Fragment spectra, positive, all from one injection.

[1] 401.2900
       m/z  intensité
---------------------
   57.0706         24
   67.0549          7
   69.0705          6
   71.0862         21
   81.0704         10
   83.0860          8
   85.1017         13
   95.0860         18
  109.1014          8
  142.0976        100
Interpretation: Small ions: 142.0976 C6H12N3O+, 109.1014 C8H13+, 95.0860 C7H11+, 85.1017 C6H13+, 83.0860 C6H11+, 81.0704 C6H9+, 71.0862 C5H11+, 69.0705 C5H9+, 67.0549 C5H7+. Observed at 341 s.

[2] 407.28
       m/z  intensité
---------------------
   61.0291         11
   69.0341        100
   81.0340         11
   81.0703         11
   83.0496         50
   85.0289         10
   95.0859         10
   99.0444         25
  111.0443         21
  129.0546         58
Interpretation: Small ions: 129.0546 C6H9O3+, 111.0443 C6H7O2+, 99.0444 C5H7O2+, 95.0859 C7H11+, 85.0289 C4H5O2+, 83.0496 C5H7O+, 81.0703 C6H9+, 81.0340 C5H5O+, 69.0341 C4H5O+, 61.0291 C2H5O2+. Observed at 350 s.

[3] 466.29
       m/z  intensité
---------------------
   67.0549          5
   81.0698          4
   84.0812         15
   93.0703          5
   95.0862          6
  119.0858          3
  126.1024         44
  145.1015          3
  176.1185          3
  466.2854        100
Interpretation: Small ions: 145.1015 C11H13+, 119.0858 C9H11+, 95.0862 C7H11+, 93.0703 C7H9+, 84.0812 C5H10N+, 81.0698 C6H9+, 67.0549 C5H7+. Observed at 350 s.

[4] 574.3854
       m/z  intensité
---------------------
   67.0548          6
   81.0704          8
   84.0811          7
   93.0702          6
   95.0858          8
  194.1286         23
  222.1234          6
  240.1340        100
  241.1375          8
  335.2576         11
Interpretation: Small ions: 95.0858 C7H11+, 93.0702 C7H9+, 84.0811 C5H10N+, 81.0704 C6H9+, 67.0548 C5H7+. Observed at 350 s.

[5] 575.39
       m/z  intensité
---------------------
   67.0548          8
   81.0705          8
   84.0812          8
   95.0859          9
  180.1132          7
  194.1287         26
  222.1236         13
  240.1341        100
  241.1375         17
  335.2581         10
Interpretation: Small ions: 95.0859 C7H11+, 84.0812 C5H10N+, 81.0705 C6H9+, 67.0548 C5H7+. Observed at 351 s.

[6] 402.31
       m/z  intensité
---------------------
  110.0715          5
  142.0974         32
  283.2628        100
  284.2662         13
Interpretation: Small ions: 142.0974 C6H12N3O+. Observed at 359 s.

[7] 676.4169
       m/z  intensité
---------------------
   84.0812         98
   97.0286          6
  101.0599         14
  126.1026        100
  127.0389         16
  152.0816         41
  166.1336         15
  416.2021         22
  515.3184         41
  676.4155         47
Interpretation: Small ions: 166.1336 C9H16N3+, 152.0816 C7H10N3O+, 127.0389 C6H7O3+, 101.0599 C5H9O2+, 97.0286 C5H5O2+, 84.0812 C5H10N+. Observed at 360 s.

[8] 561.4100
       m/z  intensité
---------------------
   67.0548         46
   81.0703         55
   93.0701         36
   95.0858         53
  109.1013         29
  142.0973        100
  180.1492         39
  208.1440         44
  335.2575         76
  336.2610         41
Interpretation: Small ions: 142.0973 C6H12N3O+, 109.1013 C8H13+, 95.0858 C7H11+, 93.0701 C7H9+, 81.0703 C6H9+, 67.0548 C5H7+. Observed at 360 s.

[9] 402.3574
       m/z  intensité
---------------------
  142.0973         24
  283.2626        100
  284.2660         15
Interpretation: Small ions: 142.0973 C6H12N3O+. Observed at 361 s.

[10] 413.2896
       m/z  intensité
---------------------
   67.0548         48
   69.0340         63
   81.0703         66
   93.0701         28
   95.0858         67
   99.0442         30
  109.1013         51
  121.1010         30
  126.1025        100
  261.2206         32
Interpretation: Small ions: 121.1010 C9H13+, 109.1013 C8H13+, 99.0442 C5H7O2+, 95.0858 C7H11+, 93.0701 C7H9+, 81.0703 C6H9+, 69.0340 C4H5O+, 67.0548 C5H7+. Observed at 361 s.

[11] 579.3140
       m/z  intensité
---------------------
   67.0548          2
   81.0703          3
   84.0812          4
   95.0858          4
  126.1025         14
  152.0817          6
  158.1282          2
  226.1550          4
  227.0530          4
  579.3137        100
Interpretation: Small ions: 152.0817 C7H10N3O+, 95.0858 C7H11+, 84.0812 C5H10N+, 81.0703 C6H9+, 67.0548 C5H7+. Observed at 370 s.

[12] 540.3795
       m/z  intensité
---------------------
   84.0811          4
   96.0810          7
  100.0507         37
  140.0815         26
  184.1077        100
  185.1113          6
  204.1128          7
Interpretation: Small ions: 140.0815 C6H10N3O+, 100.0507 C3H6N3O+, 96.0810 C6H10N+. Observed at 374 s.

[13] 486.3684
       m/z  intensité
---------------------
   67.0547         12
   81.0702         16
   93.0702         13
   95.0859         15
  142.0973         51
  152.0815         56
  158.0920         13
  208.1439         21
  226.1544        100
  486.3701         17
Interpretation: Small ions: 158.0920 C6H12N3O2+, 152.0815 C7H10N3O+, 142.0973 C6H12N3O+, 95.0859 C7H11+, 93.0702 C7H9+, 81.0702 C6H9+, 67.0547 C5H7+. Observed at 376 s.

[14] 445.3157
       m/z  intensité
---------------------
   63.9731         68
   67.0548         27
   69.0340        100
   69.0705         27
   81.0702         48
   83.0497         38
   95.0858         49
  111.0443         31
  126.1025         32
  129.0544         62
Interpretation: Small ions: 129.0544 C6H9O3+, 111.0443 C6H7O2+, 95.0858 C7H11+, 83.0497 C5H7O+, 81.0702 C6H9+, 69.0705 C5H9+, 69.0340 C4H5O+, 67.0548 C5H7+. Observed at 377 s.

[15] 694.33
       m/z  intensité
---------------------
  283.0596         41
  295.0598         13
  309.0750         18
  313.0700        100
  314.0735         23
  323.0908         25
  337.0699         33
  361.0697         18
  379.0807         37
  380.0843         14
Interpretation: No confident match or formula. Observed at 380 s.

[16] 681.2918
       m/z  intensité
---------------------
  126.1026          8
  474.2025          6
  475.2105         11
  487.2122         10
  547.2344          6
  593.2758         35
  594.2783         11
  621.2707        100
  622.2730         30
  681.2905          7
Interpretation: Unassigned. Observed at 384 s.

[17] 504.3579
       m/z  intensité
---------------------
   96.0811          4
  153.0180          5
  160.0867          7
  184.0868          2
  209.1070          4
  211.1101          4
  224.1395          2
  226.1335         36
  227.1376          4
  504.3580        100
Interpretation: Small ions: 160.0867 C9H10N3+, 96.0811 C6H10N+. Observed at 386 s.

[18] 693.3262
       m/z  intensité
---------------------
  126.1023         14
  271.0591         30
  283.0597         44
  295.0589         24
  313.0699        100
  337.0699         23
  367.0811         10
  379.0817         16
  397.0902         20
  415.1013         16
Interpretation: Not annotated. Observed at 388 s.

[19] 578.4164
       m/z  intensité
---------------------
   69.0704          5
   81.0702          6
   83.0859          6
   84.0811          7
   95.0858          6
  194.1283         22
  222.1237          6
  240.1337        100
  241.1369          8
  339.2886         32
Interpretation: Small ions: 95.0858 C7H11+, 84.0811 C5H10N+, 83.0859 C6H11+, 81.0702 C6H9+. Observed at 388 s.

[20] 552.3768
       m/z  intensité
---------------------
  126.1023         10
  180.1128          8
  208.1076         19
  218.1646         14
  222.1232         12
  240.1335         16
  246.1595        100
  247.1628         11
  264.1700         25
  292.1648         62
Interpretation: Unknown. Observed at 388 s.

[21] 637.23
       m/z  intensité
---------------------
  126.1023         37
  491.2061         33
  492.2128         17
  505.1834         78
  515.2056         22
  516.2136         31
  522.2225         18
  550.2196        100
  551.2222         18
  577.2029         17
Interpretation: No confident match or formula. Observed at 390 s.

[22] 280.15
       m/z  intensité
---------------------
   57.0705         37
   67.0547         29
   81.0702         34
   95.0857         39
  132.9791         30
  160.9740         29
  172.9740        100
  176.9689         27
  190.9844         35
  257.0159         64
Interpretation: Small ions: 95.0857 C7H11+, 81.0702 C6H9+, 67.0547 C5H7+, 57.0705 C4H9+. Observed at 399 s.

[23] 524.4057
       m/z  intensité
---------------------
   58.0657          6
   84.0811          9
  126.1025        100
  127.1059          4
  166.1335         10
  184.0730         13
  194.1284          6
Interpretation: Small ions: 166.1335 C9H16N3+, 84.0811 C5H10N+, 58.0657 C3H8N+. Observed at 400 s.

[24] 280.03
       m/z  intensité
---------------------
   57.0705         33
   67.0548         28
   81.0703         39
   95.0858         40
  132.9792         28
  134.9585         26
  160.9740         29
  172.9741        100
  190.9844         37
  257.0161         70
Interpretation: Small ions: 67.0548 C5H7+, 57.0705 C4H9+. Observed at 400 s.

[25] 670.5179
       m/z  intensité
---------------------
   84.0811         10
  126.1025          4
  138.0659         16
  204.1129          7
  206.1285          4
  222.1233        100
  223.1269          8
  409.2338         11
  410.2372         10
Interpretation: Small ions: 138.0659 C6H8N3O+, 84.0811 C5H10N+. Observed at 403 s.

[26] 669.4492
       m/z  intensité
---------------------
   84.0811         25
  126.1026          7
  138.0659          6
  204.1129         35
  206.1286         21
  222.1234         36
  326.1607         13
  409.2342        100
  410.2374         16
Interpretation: Small ions: 138.0659 C6H8N3O+, 84.0811 C5H10N+. Observed at 404 s.

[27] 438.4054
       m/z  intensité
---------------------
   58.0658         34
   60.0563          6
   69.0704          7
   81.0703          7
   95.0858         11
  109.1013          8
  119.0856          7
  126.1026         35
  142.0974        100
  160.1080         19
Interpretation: Small ions: 160.1080 C6H14N3O2+, 142.0974 C6H12N3O+, 119.0856 C9H11+, 109.1013 C8H13+, 95.0858 C7H11+, 81.0703 C6H9+, 69.0704 C5H9+, 58.0658 C3H8N+. Observed at 405 s.

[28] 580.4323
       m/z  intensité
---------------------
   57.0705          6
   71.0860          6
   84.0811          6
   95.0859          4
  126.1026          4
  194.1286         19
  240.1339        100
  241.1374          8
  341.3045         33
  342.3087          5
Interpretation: Small ions: 84.0811 C5H10N+, 71.0860 C5H11+, 57.0705 C4H9+. Observed at 406 s.

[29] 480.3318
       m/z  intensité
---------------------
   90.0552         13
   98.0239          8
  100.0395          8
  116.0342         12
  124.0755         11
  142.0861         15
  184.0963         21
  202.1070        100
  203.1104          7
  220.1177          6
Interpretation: Small ions: 142.0861 C7H12NO2+, 124.0755 C7H10NO+, 116.0342 C4H6NO3+, 100.0395 C4H6NO2+, 98.0239 C4H4NO2+, 90.0552 C3H8NO2+. Observed at 407 s.

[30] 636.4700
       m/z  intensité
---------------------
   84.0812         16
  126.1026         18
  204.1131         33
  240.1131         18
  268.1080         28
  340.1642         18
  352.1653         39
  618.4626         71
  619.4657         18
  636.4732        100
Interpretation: Small ions: 84.0812 C5H10N+. Observed at 409 s.

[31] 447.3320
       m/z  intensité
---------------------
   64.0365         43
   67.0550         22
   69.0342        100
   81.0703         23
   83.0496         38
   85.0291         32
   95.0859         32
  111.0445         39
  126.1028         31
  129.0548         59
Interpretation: Small ions: 129.0548 C6H9O3+, 111.0445 C6H7O2+, 95.0859 C7H11+, 85.0291 C4H5O2+, 83.0496 C5H7O+, 81.0703 C6H9+, 69.0342 C4H5O+. Observed at 409 s.

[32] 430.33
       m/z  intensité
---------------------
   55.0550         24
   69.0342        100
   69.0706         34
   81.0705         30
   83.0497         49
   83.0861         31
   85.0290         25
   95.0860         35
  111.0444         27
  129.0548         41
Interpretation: Small ions: 129.0548 C6H9O3+, 111.0444 C6H7O2+, 95.0860 C7H11+, 85.0290 C4H5O2+, 83.0861 C6H11+, 83.0497 C5H7O+, 81.0705 C6H9+, 69.0706 C5H9+, 69.0342 C4H5O+. Observed at 409 s.

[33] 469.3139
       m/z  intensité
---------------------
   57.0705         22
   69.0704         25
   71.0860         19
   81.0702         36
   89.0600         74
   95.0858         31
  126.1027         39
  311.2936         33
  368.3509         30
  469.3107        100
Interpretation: Small ions: 95.0858 C7H11+, 89.0600 C4H9O2+, 81.0702 C6H9+, 71.0860 C5H11+, 69.0704 C5H9+, 57.0705 C4H9+. Observed at 410 s.

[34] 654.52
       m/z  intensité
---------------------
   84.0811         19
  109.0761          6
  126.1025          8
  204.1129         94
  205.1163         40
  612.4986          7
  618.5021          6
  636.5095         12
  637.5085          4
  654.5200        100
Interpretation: Small ions: 109.0761 C6H9N2+, 84.0811 C5H10N+. Observed at 410 s.

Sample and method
Organism: Euphorbiaceae
Instrument: Q-Exactive Plus
Study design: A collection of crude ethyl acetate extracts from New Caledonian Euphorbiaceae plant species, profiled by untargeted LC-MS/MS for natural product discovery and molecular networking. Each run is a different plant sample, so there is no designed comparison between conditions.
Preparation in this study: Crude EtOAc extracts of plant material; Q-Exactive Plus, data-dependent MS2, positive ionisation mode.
Extract: ethyl acetate
Setting: New Caledonia
Method: Q-Exactive Plus, ddMS2, positive mode
Material: plant crude extract
Dataset: New Caledonian Euphorbiaceae part1
Keywords: euphorbiaceae, new-caledonia
Accession: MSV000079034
